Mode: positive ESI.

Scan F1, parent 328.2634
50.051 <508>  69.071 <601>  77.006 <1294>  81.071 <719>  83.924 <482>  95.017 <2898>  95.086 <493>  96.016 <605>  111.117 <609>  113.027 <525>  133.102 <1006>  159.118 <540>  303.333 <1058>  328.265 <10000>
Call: Small ions: 133.102 C10H13+, 111.117 C8H15+. No confident formula. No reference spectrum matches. Elutes at 625 s.

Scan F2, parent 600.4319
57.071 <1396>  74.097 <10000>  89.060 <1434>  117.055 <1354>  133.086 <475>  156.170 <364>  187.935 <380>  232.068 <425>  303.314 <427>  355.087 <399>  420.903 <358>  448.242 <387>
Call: Tentative composition C29H62NO11+. This spectrum alone may not be enough to confirm it. Confidence 0.76. Elutes at 616 s.

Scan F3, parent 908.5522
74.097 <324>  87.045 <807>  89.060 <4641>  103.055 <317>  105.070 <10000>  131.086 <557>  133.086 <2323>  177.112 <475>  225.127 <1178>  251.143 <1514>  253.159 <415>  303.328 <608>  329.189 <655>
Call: Small ions: 133.086 C6H13O3+, 131.086 C10H11+, 105.070 C8H9+, 89.060 C4H9O2+, 87.045 C4H7O2+. No confident formula. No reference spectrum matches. Elutes at 627 s.

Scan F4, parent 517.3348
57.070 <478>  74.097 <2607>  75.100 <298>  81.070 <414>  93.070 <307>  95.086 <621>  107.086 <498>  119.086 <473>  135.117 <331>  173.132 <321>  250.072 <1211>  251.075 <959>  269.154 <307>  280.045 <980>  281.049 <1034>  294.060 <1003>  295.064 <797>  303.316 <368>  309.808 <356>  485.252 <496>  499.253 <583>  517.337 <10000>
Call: Small ions: 119.086 C9H11+, 107.086 C8H11+, 95.086 C7H11+, 81.070 C6H9+, 74.097 C4H12N+. No confident formula. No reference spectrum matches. Elutes at 619 s.

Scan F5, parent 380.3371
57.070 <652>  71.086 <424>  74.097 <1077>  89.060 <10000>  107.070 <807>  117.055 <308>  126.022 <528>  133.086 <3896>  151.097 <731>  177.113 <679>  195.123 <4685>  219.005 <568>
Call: Tentatively 3,6,9,12-Tetraoxatetracosan-1-ol, CCCCCCCCCCCCOCCOCCOCCOCCO or a related isomer (C20H42O5, [M+NH4]+). Likely class: Organooxygen compounds. Confidence 0.68. Elutes at 626 s.
Chance of each structure for C20H42O5 [M+NH4]+: 3,6,9,12-Tetraoxatetracosan-1-ol, CCCCCCCCCCCCOCCOCCOCCOCCO: 0.68; 2-[2-[2-(2-dodecan-2-yloxyethoxy)ethoxy]ethoxy]ethanol, CCCCCCCCCCC(C)OCCOCCOCCOCCO: 0.09; 2-[2-[2-(2-dodecan-3-yloxyethoxy)ethoxy]ethoxy]ethanol, CCCCCCCCCC(CC)OCCOCCOCCOCCO: 0.06; something else: 0.17

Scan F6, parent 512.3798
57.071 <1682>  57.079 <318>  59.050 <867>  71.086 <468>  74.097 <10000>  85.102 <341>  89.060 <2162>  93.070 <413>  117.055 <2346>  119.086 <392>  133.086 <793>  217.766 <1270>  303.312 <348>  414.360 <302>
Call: Small ions: 133.086 C6H13O3+, 117.055 C5H9O3+, 89.060 C4H9O2+, 74.097 C4H12N+, 59.050 C3H7O+. Tentative formulas, best first: C25H54NO9+ 0.56. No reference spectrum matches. Elutes at 620 s.

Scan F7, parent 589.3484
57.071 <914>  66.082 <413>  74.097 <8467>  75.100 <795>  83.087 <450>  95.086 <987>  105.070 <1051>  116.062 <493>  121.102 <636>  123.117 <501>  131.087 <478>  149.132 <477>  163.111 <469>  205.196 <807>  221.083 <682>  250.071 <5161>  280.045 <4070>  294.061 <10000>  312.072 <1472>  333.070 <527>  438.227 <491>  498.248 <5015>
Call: Small ions: 123.117 C9H15+, 105.070 C8H9+, 95.086 C7H11+, 74.097 C4H12N+. Tentative formulas, best first: C32H49N2O8+ 0.30. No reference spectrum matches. Elutes at 620 s.

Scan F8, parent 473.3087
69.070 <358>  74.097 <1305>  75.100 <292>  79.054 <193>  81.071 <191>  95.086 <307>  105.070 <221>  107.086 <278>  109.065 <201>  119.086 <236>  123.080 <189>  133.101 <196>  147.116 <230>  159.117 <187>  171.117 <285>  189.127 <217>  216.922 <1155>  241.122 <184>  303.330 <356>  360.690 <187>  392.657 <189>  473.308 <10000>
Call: Composition C23H46NaO8+; not identified further. This ion alone may not settle the call. Elutes at 621 s.

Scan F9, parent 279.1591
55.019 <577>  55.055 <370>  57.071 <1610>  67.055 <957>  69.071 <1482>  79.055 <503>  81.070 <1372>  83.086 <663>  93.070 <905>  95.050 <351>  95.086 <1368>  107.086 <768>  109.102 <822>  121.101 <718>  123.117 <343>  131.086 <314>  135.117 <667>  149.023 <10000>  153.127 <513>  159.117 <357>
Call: Tentatively Dibutyl phthalate, CCCCOC(=O)c1ccccc1C(=O)OCCCC or a related isomer (C16H22O4, [M+H]+). Likely class: Benzene and substituted derivatives. This scan alone may not settle the call. Confidence 0.62. Elutes at 618 s.
Chance of each structure for C16H22O4 [M+H]+: Dibutyl phthalate, CCCCOC(=O)c1ccccc1C(=O)OCCCC: 0.62; Diisobutyl phthalate, CC(C)COC(=O)c1ccccc1C(=O)OCC(C)C: 0.05; something else: 0.33

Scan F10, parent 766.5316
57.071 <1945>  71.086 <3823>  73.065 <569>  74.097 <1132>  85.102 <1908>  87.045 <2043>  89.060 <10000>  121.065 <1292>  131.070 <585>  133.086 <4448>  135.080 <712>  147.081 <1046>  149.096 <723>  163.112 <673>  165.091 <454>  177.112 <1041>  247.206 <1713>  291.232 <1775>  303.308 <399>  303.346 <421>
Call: Tentatively CCCCCCCCCc1ccc(OCCOCCOCCOCCOCCOCCOCCOCCOCCOCCOCCOCCO)cc1 or a related isomer (C39H72O13, [M+NH4]+). Likely class: Phenol ethers. Confidence 0.53. Elutes at 613 s.
Chance of each structure for C39H72O13 [M+NH4]+: CCCCCCCCCc1ccc(OCCOCCOCCOCCOCCOCCOCCOCCOCCOCCOCCOCCO)cc1: 0.34; CCCCCCC(C)(C)c1ccc(OCCOCCOCCOCCOCCOCCOCCOCCOCCOCCOCCOCCO)cc1: 0.10; CCC(C)CCC(CC)c1ccc(OCCOCCOCCOCCOCCOCCOCCOCCOCCOCCOCCOCCO)cc1: 0.06; CCCCC(CCCC)c1ccc(OCCOCCOCCOCCOCCOCCOCCOCCOCCOCCOCCOCCO)cc1: 0.03; something else: 0.47

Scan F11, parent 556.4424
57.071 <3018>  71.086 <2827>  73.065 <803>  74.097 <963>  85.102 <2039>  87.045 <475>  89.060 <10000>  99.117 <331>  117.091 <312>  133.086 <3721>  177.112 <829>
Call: Fragment formulas: 177.112 C8H17O4+, 133.086 C6H13O3+, 89.060 C4H9O2+, 85.102 C6H13+, 71.086 C5H11+, 57.071 C4H9+. Likely Octaethylene glycol monododecyl ether, CCCCCCCCCCCCOCCOCCOCCOCCOCCOCCOCCOCCO or a close isomer (C28H58O9, [M+NH4]+). Likely class: Organooxygen compounds. Confidence 0.74. Elutes at 627 s.
Chance of each structure for C28H58O9 [M+NH4]+: Octaethylene glycol monododecyl ether, CCCCCCCCCCCCOCCOCCOCCOCCOCCOCCOCCOCCO: 0.74; something else: 0.26

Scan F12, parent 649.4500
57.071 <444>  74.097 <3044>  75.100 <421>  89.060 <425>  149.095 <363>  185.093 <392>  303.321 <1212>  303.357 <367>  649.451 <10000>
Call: Composition C32H66NaO11+; not identified further. This ion alone may not settle the call. Elutes at 626 s.

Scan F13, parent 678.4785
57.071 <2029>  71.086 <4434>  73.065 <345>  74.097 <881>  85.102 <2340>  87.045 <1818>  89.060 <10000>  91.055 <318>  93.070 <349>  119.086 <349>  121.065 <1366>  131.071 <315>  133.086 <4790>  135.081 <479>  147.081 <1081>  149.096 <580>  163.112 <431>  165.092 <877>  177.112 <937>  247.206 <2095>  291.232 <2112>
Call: Peaks explained: 133.086 C6H13O3+, 89.060 C4H9O2+. Tentatively CCCCCCCCCc1ccc(OCCOCCOCCOCCOCCOCCOCCOCCOCCOCCO)cc1 or a related isomer (C35H64O11, [M+NH4]+). Confidence 0.52. Elutes at 615 s.
Chance of each structure for C35H64O11 [M+NH4]+: CCCCCCCCCc1ccc(OCCOCCOCCOCCOCCOCCOCCOCCOCCOCCO)cc1: 0.17; CCCCCCC(C)(C)c1ccc(OCCOCCOCCOCCOCCOCCOCCOCCOCCOCCO)cc1: 0.14; CC(C)CC(C)CC(C)c1ccc(OCCOCCOCCOCCOCCOCCOCCOCCOCCOCCO)cc1: 0.06; something else: 0.63

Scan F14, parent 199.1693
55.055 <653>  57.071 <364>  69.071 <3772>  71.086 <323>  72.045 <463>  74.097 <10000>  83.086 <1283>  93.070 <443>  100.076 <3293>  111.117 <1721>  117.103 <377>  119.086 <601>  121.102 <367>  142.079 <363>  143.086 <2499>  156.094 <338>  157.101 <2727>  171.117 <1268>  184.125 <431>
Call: Peaks explained: 111.117 C8H15+, 83.086 C6H11+, 69.071 C5H9+. Composition C12H23O2+; not identified further. Some main peaks are unassigned, so the spectrum may be mixed. Elutes at 632 s.

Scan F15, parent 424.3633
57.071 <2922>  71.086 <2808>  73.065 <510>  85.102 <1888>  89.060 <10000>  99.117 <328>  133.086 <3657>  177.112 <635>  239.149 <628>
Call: Tentatively Laureth-5, CCCCCCCCCCCCOCCOCCOCCOCCOCCO or a related isomer (C22H46O6, [M+NH4]+). Likely class: Organooxygen compounds. Confidence 0.69. Elutes at 630 s.
Chance of each structure for C22H46O6 [M+NH4]+: Laureth-5, CCCCCCCCCCCCOCCOCCOCCOCCOCCO: 0.69; CCCCCC(C)CCCCCOCCOCCOCCOCCOCCO: 0.07; CCCCCCCCC(C)CCOCCOCCOCCOCCOCCO: 0.06; CCCCCCC(C)CCCCOCCOCCOCCOCCOCCO: 0.03; something else: 0.15

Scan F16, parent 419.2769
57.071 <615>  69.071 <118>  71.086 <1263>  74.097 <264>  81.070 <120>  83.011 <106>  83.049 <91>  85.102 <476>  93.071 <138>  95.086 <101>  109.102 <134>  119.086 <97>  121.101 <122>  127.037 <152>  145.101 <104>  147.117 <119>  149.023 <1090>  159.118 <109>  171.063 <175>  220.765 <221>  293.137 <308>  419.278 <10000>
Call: Ion C23H40NaO5+, likely [M+Na]+ of C23H40O5; structure open. This ion alone may not settle the call. Confidence 0.85. Elutes at 621 s.

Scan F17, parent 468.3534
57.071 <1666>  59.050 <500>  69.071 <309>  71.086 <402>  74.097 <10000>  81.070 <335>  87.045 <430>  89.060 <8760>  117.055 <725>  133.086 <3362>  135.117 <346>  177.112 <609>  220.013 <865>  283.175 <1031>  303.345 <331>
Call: Tentative composition C23H50NO8+. This scan alone may not settle the call. Confidence 0.84. Elutes at 622 s.

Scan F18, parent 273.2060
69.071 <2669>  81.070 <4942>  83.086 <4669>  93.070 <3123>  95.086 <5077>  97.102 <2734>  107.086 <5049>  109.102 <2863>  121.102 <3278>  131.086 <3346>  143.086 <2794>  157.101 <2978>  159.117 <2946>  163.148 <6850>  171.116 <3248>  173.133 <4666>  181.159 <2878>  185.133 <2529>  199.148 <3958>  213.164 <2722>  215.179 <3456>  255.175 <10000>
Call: Peaks explained: 163.148 C12H19+, 107.086 C8H11+, 95.086 C7H11+, 81.070 C6H9+. Tentative composition C15H29O4+. Confidence 0.79. Elutes at 621 s.

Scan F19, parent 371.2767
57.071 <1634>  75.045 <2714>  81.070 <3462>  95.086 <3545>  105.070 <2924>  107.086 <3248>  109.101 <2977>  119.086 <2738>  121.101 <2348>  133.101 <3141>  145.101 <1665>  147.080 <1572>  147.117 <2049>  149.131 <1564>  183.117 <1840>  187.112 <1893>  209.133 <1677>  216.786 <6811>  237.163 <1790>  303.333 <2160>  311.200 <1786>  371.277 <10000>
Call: Small ions: 133.101 C10H13+, 109.101 C8H13+, 107.086 C8H11+, 95.086 C7H11+, 81.070 C6H9+. No confident formula. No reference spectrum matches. Elutes at 616 s.

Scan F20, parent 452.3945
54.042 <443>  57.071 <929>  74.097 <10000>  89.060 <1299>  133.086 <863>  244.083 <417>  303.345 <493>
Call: Small ions: 89.060 C4H9O2+, 74.097 C4H12N+. No confident formula. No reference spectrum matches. Elutes at 631 s.

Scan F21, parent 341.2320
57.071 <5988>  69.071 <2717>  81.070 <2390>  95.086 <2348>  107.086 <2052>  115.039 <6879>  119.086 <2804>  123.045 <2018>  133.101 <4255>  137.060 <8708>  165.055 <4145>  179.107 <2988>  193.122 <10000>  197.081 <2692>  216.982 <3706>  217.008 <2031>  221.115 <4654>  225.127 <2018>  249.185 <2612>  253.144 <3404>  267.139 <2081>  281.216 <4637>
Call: Ion C19H33O5+, likely [M+H]+ of C19H32O5; structure open. Confidence 0.76. Elutes at 616 s.

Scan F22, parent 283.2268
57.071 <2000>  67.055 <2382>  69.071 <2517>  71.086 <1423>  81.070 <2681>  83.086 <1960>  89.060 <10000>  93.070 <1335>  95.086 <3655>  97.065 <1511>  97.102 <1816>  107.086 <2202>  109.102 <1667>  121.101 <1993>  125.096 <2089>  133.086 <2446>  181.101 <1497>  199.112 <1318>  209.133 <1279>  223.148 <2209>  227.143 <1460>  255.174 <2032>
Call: Ion C17H31O3+, likely [M+H]+ of C17H30O3; structure open. Confidence 0.83. Elutes at 623 s.

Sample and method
Source given for the study: environmental samples
Acquired on: Q Exactive HF
Preparation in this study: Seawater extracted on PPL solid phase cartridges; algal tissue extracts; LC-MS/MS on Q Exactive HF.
This injection: water position: Benthos; material: seawater dissolved organic matter; setting: kelp forest site 1; extract: PPL solid phase extraction
Dataset: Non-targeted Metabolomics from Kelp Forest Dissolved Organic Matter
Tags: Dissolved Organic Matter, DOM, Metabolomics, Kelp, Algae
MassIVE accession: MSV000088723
